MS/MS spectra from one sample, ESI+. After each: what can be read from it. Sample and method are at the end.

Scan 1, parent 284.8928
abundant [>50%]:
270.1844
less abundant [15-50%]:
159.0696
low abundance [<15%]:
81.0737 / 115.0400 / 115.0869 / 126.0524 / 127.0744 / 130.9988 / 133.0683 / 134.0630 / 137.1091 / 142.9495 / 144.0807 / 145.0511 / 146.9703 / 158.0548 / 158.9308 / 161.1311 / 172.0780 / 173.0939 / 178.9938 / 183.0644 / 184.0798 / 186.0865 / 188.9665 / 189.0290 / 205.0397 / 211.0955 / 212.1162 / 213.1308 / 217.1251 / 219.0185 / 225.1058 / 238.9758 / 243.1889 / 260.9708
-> Formula: undetermined. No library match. tR 4.8 min.

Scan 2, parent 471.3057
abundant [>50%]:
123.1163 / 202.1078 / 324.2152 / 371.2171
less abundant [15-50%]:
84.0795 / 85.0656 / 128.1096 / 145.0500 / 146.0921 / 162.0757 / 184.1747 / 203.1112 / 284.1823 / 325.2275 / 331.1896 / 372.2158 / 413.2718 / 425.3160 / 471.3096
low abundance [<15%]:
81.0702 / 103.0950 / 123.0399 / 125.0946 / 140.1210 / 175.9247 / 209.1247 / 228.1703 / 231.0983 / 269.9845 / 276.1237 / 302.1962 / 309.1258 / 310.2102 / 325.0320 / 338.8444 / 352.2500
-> By mass alone: 85.0656 C5H9O+, 84.0795 C5H10N+, 81.0702 C6H9+. Often a marker: 84.0795 (lysine or pipecolate immonium); isomers are possible. Formula: undetermined. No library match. tR 4.9 min.

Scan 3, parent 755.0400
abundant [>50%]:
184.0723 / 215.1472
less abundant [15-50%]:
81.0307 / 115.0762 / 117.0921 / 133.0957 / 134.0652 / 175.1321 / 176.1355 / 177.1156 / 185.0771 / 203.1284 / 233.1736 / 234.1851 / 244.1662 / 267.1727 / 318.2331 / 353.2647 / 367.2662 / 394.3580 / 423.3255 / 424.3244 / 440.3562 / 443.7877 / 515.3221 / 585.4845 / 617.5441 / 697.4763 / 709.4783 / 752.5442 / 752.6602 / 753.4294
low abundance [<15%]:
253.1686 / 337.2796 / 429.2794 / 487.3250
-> By mass alone: 117.0921 C6H13O2+, 115.0762 C6H11O2+. Formula: undetermined. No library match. tR 9.6 min.

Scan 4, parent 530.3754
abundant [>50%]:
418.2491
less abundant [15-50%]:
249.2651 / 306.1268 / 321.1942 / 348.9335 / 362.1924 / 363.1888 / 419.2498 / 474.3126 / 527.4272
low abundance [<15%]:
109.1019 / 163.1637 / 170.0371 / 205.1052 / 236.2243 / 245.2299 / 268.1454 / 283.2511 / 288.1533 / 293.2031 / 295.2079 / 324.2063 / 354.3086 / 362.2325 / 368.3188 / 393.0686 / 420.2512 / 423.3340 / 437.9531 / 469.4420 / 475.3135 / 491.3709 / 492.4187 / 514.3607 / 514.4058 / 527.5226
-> Precursor loses C4H8 to 474.3126. By mass alone: 109.1019 C8H13+. Formula: undetermined. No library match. tR 10.2 min.

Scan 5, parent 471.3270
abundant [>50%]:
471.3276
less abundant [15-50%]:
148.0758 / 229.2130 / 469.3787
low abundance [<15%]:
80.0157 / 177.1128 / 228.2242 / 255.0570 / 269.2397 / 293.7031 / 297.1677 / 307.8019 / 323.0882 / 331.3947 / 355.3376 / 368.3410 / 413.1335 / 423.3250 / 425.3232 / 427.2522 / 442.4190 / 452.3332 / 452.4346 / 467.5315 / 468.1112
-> Precursor loses CH2O2 to 425.3232, CH4S to 423.3250. Formula: undetermined. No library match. tR 12.8 min.

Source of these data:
Source given for the study: Homo sapiens
Mass spectrometer: maXis
Preparation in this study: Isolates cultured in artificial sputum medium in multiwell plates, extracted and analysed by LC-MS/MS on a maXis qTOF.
Material: culture
Medium: artificial sputum medium
Study: CF Strains ASM Media
